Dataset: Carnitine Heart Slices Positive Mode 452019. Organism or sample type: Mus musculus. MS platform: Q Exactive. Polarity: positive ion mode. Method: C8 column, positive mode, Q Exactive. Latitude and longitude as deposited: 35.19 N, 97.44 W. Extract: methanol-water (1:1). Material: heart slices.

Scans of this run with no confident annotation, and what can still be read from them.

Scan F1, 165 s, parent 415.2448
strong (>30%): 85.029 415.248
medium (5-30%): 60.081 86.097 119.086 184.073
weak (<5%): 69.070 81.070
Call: Ion formula probably C23H36NaO5+. Another ion of the same compound would help confirm this. Estimated probability 0.69.
Annotated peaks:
- 69.070 C5H9+
- 81.070 C6H9+
- 85.029 C4H5O2+
- 119.086 C9H11+
- 184.073 C9H12O4+•
- 415.248 C23H36NaO5+ precursor

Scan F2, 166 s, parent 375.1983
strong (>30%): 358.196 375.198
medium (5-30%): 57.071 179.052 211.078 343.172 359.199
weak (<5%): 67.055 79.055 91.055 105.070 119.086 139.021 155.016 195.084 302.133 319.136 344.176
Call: Likely iron adduct ion: FeC18H38NOCl+. Estimated probability 0.62.

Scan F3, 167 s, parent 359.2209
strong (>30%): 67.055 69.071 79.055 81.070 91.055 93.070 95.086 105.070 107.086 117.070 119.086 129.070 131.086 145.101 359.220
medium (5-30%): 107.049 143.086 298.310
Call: By mass alone: 145.101 C11H13+, 143.086 C11H11+, 131.086 C10H11+, 129.070 C10H9+, 119.086 C9H11+, 117.070 C9H9+, 107.086 C8H11+, 107.049 C7H7O+, 105.070 C8H9+, 95.086 C7H11+, 93.070 C7H9+, 91.055 C7H7+, 81.070 C6H9+, 79.055 C6H7+, 69.071 C5H9+, 67.055 C5H7+. Commonly read as 91.055 (benzyl or tropylium), though other structures fit. No confident formula. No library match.

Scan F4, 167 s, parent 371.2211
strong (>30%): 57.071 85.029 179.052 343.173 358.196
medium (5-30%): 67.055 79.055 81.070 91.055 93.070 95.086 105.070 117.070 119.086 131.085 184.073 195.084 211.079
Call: Ion formula probably C23H31O4+. Estimated probability 0.80.
Annotated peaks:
- 57.071 C4H9+
- 67.055 C5H7+
- 79.055 C6H7+
- 81.070 C6H9+
- 85.029 C4H5O2+
- 91.055 C7H7+
- 93.070 C7H9+
- 95.086 C7H11+
- 105.070 C8H9+
- 117.070 C9H9+
- 119.086 C9H11+
- 131.085 C10H11+
- 184.073 C9H12O4+•

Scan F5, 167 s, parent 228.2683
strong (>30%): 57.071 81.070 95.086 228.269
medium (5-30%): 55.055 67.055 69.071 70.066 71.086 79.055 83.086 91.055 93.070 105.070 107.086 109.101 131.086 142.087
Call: C15H34N+; most likely C15H30 as [M+NH4]+. No structure assigned.

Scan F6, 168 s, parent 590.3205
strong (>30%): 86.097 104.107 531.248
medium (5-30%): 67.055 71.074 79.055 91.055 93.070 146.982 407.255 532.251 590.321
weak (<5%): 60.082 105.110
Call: Tentatively the lipid LPC 22:6 (C30H50NO7P, [M+Na]+). Estimated probability 0.70.
Annotated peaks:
- 60.082 C3H10N+
- 67.055 C5H7+
- 79.055 C6H7+
- 86.097 C5H12N+
- 91.055 C7H7+
- 93.070 C7H9+
- 104.107 C5H14NO+
- 146.982 C2H5NaO4P+
- 407.255 C18H41NaO6P+
- 531.248 C27H41NaO7P+ (C3H9N lost)
- 590.321 C30H50NNaO7P+ precursor

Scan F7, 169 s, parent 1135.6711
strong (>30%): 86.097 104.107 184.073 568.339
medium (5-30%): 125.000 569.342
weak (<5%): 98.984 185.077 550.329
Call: Ion formula probably C60H101N2O14P2+. Class: Glycerophospholipids. Estimated probability 0.81.
Annotated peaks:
- 86.097 C5H12N+
- 98.984 H4O4P+
- 104.107 C5H14NO+
- 125.000 C2H6O4P+
- 184.073 C5H15NO4P+

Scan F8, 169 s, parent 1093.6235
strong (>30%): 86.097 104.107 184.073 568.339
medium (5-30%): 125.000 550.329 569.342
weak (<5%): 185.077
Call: By mass alone: 104.107 C5H14NO+, 86.097 C5H12N+. Commonly read as 104.107 (choline), though other structures fit. No confident formula. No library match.

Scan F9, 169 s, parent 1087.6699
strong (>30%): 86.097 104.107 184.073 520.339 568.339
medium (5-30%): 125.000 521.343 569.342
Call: Ion formula probably C56H101N2O14P2+. Estimated probability 0.59.
Annotated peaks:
- 86.097 C5H12N+
- 104.107 C5H14NO+
- 125.000 C2H6O4P+
- 184.073 C5H15NO4P+

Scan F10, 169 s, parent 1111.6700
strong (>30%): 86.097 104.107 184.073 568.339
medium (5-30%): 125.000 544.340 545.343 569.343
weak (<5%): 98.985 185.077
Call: By mass alone: 104.107 C5H14NO+, 86.097 C5H12N+. Commonly read as 104.107 (choline), though other structures fit. No confident formula. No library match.

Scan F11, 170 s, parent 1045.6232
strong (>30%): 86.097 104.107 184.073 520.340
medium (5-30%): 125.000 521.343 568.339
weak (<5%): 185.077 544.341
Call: By mass alone: 104.107 C5H14NO+, 86.097 C5H12N+. Commonly read as 104.107 (choline), though other structures fit. No confident formula. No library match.

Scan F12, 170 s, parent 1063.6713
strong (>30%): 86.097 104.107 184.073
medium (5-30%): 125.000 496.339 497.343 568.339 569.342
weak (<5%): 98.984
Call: Ion formula probably C54H101N2O14P2+. Estimated probability 0.51.
Annotated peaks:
- 86.097 C5H12N+
- 98.984 H4O4P+
- 104.107 C5H14NO+
- 125.000 C2H6O4P+
- 184.073 C5H15NO4P+

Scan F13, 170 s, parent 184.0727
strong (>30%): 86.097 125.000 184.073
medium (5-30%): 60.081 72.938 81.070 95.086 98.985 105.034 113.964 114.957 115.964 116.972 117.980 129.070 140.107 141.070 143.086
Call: Ion formula C5H15NO4P+; adduct and structure open. May be an in-source fragment.

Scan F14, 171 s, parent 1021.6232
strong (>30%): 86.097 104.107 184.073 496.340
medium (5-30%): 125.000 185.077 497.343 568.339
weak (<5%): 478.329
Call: By mass alone: 104.107 C5H14NO+, 86.097 C5H12N+. Commonly read as 104.107 (choline), though other structures fit. No confident formula. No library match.

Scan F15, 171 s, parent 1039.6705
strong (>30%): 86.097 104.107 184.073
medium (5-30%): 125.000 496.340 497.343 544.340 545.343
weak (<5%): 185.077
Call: Ion formula probably C52H101N2O14P2+. Estimated probability 0.80.
Annotated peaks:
- 86.097 C5H12N+
- 104.107 C5H14NO+
- 125.000 C2H6O4P+
- 184.073 C5H15NO4P+

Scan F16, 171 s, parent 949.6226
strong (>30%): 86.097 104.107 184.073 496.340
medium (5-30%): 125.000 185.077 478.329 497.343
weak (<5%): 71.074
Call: By mass alone: 104.107 C5H14NO+, 86.097 C5H12N+. Commonly read as 104.107 (choline), though other structures fit. No confident formula. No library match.

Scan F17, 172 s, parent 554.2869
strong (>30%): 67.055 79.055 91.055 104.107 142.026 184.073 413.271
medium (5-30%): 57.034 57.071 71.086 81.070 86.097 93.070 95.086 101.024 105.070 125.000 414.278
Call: Precursor loses C2H8NO4P to 413.271. By mass alone: 105.070 C8H9+, 104.107 C5H14NO+, 101.024 C4H5O3+, 95.086 C7H11+, 93.070 C7H9+, 91.055 C7H7+, 86.097 C5H12N+, 81.070 C6H9+, 79.055 C6H7+, 71.086 C5H11+, 67.055 C5H7+, 57.071 C4H9+, 57.034 C3H5O+. Commonly read as 104.107 (choline), 91.055 (benzyl or tropylium), though other structures fit. Formula candidates: C28H45NO8P+ (score 0.39, explains 100%). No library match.

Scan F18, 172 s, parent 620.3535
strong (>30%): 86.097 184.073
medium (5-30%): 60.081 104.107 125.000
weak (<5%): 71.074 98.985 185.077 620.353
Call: By mass alone: 104.107 C5H14NO+, 86.097 C5H12N+, 60.081 C3H10N+. No confident formula. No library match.

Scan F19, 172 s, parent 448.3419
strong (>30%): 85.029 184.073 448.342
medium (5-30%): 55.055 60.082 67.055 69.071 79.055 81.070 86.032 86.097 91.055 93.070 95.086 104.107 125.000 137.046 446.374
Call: By mass alone: 104.107 C5H14NO+, 95.086 C7H11+, 93.070 C7H9+, 91.055 C7H7+, 86.097 C5H12N+, 85.029 C4H5O2+, 81.070 C6H9+, 79.055 C6H7+, 69.071 C5H9+, 67.055 C5H7+, 60.082 C3H10N+, 55.055 C4H7+. Commonly read as 85.029 (the acylcarnitine marker), though other structures fit. No confident formula. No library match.

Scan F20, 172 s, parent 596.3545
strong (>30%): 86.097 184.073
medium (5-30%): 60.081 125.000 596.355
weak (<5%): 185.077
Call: Probably PC 20:1;O2, C28H54NO10P, as [M+H]+. Estimated probability 0.78.
Annotated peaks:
- 60.081 C3H10N+
- 86.097 C5H12N+
- 125.000 C2H6O4P+
- 184.073 C5H15NO4P+
- 596.355 C28H55NO10P+ precursor

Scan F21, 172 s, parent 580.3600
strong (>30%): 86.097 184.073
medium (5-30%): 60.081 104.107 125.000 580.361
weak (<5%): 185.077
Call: C28H55NO9P+; most likely C28H54NO9P as [M+H]+. No structure assigned. Class: Glycerophospholipids. Estimated probability 0.79.
Annotated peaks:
- 60.081 C3H10N+
- 86.097 C5H12N+
- 104.107 C5H14NO+
- 125.000 C2H6O4P+
- 184.073 C5H15NO4P+
- 580.361 C28H55NO9P+ precursor

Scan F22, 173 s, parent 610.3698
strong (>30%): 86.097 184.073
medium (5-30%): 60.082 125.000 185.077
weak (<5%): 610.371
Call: Tentatively the lipid PC 21:1;O2 (C29H56NO10P, [M+H]+). Estimated probability 0.97.
Annotated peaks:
- 60.082 C3H10N+
- 86.097 C5H12N+
- 125.000 C2H6O4P+
- 184.073 C5H15NO4P+
- 610.371 C29H57NO10P+ precursor

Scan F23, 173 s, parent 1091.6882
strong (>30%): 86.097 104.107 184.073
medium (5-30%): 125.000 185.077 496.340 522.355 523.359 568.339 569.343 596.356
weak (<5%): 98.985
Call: By mass alone: 104.107 C5H14NO+, 86.097 C5H12N+. Commonly read as 104.107 (choline), though other structures fit. No confident formula. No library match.

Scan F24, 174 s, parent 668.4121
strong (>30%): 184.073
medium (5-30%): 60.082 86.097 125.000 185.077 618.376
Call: By mass alone: 86.097 C5H12N+, 60.082 C3H10N+. No confident formula. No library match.

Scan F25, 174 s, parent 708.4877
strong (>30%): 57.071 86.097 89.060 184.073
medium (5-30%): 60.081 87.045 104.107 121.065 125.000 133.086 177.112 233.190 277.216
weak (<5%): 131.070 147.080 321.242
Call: By mass alone: 104.107 C5H14NO+, 89.060 C4H9O2+, 87.045 C4H7O2+, 86.097 C5H12N+, 60.081 C3H10N+, 57.071 C4H9+. Commonly read as 89.060 (polyethylene glycol unit), though other structures fit. No confident formula. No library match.
